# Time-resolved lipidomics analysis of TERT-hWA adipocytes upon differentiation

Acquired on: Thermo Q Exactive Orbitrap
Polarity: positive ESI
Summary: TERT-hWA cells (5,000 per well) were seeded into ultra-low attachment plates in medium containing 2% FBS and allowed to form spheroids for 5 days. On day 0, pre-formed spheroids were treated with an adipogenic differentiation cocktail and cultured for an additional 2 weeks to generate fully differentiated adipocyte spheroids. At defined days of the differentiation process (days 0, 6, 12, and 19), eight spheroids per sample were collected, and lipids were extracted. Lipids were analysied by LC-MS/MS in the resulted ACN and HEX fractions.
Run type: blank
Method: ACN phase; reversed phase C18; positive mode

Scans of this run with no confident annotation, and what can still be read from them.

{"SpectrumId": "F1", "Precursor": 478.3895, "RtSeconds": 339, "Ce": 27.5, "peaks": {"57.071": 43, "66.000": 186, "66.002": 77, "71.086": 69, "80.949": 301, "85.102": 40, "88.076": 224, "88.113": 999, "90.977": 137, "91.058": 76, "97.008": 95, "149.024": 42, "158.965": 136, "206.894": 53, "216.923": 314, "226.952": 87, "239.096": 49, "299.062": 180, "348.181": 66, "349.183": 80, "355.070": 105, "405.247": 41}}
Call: Ion formula probably C29H52NO4+. This scan alone may not settle the call. Much of the strong signal is not assigned to this ion. The spectrum may be mixed.

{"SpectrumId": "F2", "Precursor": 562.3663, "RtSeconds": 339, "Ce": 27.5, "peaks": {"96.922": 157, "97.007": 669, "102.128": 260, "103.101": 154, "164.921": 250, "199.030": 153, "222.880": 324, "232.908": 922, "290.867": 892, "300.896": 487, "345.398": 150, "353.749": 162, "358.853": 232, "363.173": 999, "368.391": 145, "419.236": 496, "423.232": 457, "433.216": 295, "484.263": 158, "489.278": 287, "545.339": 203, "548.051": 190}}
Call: Losses from the precursor: NH3 to 545.339. Small ions: 102.128 C6H16N+.

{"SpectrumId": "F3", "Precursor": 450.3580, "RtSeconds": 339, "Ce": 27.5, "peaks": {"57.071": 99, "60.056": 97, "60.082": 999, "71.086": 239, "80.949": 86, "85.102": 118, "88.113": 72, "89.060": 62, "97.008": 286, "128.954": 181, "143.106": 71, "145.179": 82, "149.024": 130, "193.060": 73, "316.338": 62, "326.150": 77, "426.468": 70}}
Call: Ion formula probably C27H48NO4+. This scan alone may not settle the call.
Annotated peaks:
- 149.024 C8H5O3+
- 88.113 C5H14N+
- 85.102 C6H13+
- 71.086 C5H11+
- 60.082 C3H10N+
- 57.071 C4H9+

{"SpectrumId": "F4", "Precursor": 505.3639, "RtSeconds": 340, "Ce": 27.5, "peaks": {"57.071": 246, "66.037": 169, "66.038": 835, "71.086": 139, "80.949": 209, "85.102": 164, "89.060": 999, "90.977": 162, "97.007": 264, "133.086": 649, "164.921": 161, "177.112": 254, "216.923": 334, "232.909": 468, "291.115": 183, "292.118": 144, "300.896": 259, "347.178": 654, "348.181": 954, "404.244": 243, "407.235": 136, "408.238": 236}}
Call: Small ions: 133.086 C6H13O3+, 89.060 C4H9O2+, 85.102 C6H13+. Commonly read as 133.086 (polyethylene glycol unit), 89.060 (polyethylene glycol unit), though other structures fit.

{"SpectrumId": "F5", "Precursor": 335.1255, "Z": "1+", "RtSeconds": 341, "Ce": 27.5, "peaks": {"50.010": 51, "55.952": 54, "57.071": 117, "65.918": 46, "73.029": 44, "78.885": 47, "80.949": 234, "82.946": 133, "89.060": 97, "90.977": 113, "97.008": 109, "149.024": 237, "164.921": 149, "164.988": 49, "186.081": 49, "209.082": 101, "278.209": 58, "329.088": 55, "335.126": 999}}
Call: Composition C19H20NaO4+; not identified further. This ion alone may not settle the call.

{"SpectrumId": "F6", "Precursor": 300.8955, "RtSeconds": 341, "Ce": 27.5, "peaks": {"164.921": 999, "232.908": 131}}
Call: Reads as inorganic or metal-containing ion. The spectrum may be mixed.

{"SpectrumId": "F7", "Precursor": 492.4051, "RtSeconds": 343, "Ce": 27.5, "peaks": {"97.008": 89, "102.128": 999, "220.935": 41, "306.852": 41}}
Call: Ion formula probably C30H54NO4+.
Annotated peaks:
- 102.128 C6H16N+

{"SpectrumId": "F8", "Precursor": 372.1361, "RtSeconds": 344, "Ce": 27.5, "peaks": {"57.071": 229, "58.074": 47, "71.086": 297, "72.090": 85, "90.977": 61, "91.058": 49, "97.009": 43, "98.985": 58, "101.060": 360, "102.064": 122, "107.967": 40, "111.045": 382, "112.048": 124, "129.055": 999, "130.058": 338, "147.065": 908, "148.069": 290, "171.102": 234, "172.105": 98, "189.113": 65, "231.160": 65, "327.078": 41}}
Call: Small ions: 171.102 C9H15O3+, 147.065 C6H11O4+, 129.055 C6H9O3+, 111.045 C6H7O2+, 101.060 C5H9O2+. Formula candidates: C19H19FN3O4+ (score 0.39, explains 53%). The spectrum may be mixed.

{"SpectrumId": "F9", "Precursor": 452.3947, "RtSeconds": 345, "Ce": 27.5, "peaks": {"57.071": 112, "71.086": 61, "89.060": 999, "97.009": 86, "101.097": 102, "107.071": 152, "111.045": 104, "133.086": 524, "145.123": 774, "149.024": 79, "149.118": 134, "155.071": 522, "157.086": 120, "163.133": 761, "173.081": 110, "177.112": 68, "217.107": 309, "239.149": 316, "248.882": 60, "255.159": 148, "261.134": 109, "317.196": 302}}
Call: C24H54NO6+; most likely C24H50O6 as [M+NH4]+. No structure assigned. The spectrum may be mixed.
Chance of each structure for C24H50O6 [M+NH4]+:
- 0.19 CCCCCCCCCCCCCCOCCOCCOCCOCCOCCO
- 0.09 CCCCCCCCCCOCCOCCOCCOCCOCCOCCCC
- 0.72 other
Annotated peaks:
- 239.149 C10H23O6+
- 173.081 C8H13O4+
- 163.133 C8H19O3+
- 157.086 C8H13O3+
- 155.071 C8H11O3+
- 149.118 C7H17O3+
- 145.123 C8H17O2+
- 111.045 C6H7O2+
- 107.071 C4H11O3+
- 101.097 C6H13O+
- 71.086 C5H11+
- 57.071 C4H9+

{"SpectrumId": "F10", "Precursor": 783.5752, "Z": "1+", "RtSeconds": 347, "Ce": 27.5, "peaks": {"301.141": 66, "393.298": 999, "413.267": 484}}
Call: C46H80NaO8+; most likely C46H80O8 as [M+Na]+. No structure assigned. This scan alone may not settle the call.
Annotated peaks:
- 413.267 C24H38NaO4+
- 393.298 C22H42NaO4+
- 301.141 C16H22NaO4+

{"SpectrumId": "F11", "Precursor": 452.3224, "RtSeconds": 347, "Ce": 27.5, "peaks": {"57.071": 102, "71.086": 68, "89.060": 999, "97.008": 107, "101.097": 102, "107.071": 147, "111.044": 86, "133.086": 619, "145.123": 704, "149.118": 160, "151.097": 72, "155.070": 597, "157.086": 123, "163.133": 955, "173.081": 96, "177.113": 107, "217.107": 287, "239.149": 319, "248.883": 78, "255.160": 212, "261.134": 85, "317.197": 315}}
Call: Likely Bis[2-(2-butoxyethoxy)ethyl] hexandioate, CCCCOCCOCCOC(=O)CCCCC(=O)OCCOCCOCCCC (C22H42O8, [M+NH4]+).
Chance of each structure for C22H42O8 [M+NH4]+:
- 0.71 Bis[2-(2-butoxyethoxy)ethyl] hexandioate, CCCCOCCOCCOC(=O)CCCCC(=O)OCCOCCOCCCC
- 0.29 other
Annotated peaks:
- 239.149 C10H23O6+
- 217.107 C10H17O5+
- 177.113 C8H17O4+
- 173.081 C8H13O4+
- 163.133 C8H19O3+ (*OCCOCCOCCCC)
- 157.086 C8H13O3+
- 155.070 C8H11O3+
- 151.097 C6H15O4+
- 149.118 C7H17O3+
- 145.123 C8H17O2+ (*CCOCCOCCCC)
- 133.086 C6H13O3+
- 111.044 C6H7O2+
- 107.071 C4H11O3+
- 101.097 C6H13O+ (*CCOCCCC)
- 89.060 C4H9O2+
- 71.086 C5H11+
- 57.071 C4H9+ (*CCCC)

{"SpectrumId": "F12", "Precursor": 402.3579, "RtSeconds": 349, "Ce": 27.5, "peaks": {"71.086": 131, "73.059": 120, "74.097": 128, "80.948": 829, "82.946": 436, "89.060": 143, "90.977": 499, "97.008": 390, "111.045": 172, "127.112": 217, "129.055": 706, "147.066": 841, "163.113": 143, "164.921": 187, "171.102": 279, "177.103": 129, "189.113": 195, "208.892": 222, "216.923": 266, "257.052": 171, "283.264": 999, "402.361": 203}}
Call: Ion formula probably C23H48NO4+.
Chance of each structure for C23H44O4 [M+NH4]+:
- 0.24 6-O-propan-2-yl 1-O-tetradecyl hexanedioate, CCCCCCCCCCCCCCOC(=O)CCCCC(=O)OC(C)C
- 0.11 6-heptadecan-9-yloxy-6-oxohexanoic acid, CCCCCCCCC(CCCCCCCC)OC(=O)CCCCC(=O)O
- 0.65 other
Annotated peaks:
- 402.361 C23H48NO4+ precursor
- 283.264 C18H35O2+
- 189.113 C9H17O4+
- 171.102 C9H15O3+
- 163.113 C11H15O+
- 147.066 C6H11O4+
- 129.055 C6H9O3+
- 127.112 C8H15O+
- 111.045 C6H7O2+
- 71.086 C5H11+

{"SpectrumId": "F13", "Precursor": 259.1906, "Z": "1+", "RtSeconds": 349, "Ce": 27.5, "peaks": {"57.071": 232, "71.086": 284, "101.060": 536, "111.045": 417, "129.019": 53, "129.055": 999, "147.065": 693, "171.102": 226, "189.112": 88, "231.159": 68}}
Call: Likely Mono(2-ethylhexyl) adipate, CCCCC(CC)COC(=O)CCCCC(=O)O or a close isomer (C14H26O4, [M+H]+).
Chance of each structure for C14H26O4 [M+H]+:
- 0.40 Mono(2-ethylhexyl) adipate, CCCCC(CC)COC(=O)CCCCC(=O)O
- 0.04 Diisobutyl adipate, CC(C)COC(=O)CCCCC(=O)OCC(C)C
- 0.56 other
Annotated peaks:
- 231.159 C12H23O4+ (C2H4 lost)
- 189.112 C9H17O4+ (C5H10 lost)
- 171.102 C9H15O3+ (C5H12O lost)
- 147.065 C6H11O4+
- 129.055 C6H9O3+
- 111.045 C6H7O2+
- 101.060 C5H9O2+
- 71.086 C5H11+
- 57.071 C4H9+

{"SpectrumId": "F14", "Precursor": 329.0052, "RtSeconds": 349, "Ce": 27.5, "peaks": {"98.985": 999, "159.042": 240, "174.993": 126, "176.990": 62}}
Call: Ion formula probably C9H19Cl3O4P+. The selected precursor is its M+2 isotope peak.

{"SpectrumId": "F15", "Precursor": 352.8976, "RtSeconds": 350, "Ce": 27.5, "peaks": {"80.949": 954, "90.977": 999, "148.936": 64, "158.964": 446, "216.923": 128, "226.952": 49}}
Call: Reads as inorganic or metal-containing ion.

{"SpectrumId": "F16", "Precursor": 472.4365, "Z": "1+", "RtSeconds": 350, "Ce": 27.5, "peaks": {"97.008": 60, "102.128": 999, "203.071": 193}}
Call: Small ions: 102.128 C6H16N+. Formula candidates: C28H58NO4+ (score 0.90, explains 40%).

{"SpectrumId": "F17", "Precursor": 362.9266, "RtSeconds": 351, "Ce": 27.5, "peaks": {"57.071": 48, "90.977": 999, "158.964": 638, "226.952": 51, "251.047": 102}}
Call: Probably not a sample metabolite as such: salt cluster ion, C5H5O10Na6+.

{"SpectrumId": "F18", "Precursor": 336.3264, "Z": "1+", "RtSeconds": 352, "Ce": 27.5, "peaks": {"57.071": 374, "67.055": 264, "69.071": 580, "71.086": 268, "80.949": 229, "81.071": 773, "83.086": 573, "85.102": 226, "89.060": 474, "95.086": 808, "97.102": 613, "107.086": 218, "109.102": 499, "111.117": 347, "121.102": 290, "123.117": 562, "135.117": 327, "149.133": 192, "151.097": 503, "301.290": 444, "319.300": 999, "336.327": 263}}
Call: C22H42NO+; most likely C22H41NO as [M+H]+. No structure assigned.
Annotated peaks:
- 336.327 C22H42NO+ precursor
- 319.300 C22H39O+ (NH3 lost)
- 301.290 C22H37+ (H2O + NH3 lost)
- 149.133 C11H17+
- 135.117 C10H15+
- 123.117 C9H15+
- 121.102 C9H13+
- 111.117 C8H15+
- 109.102 C8H13+
- 107.086 C8H11+
- 97.102 C7H13+
- 95.086 C7H11+
- 85.102 C6H13+
- 83.086 C6H11+
- 81.071 C6H9+
- 71.086 C5H11+
- 69.071 C5H9+
- 67.055 C5H7+
- 57.071 C4H9+

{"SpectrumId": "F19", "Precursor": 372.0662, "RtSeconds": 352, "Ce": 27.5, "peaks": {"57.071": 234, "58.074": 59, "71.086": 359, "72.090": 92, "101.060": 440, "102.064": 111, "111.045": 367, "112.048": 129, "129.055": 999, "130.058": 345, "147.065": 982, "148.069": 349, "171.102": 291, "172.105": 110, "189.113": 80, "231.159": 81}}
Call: Small ions: 171.102 C9H15O3+, 147.065 C6H11O4+, 129.055 C6H9O3+, 111.045 C6H7O2+, 101.060 C5H9O2+. The spectrum may be mixed.

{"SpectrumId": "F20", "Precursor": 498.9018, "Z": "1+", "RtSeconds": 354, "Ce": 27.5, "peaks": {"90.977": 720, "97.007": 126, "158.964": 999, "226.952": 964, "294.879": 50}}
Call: Probably not a sample metabolite as such: salt cluster ion, C7H3O10F6Na6+.

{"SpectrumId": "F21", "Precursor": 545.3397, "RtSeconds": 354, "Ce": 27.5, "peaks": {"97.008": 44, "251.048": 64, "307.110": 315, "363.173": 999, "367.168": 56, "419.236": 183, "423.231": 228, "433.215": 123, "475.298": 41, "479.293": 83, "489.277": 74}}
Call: Formula candidates: C32H50O5P+ (score 0.30, explains 84%).

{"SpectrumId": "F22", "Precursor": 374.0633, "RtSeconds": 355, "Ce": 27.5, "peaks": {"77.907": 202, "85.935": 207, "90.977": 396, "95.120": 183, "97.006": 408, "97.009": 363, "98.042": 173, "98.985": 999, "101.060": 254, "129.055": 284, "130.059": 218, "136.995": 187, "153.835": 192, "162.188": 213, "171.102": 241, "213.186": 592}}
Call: Reads as inorganic or metal-containing ion. This scan alone may not settle the call.
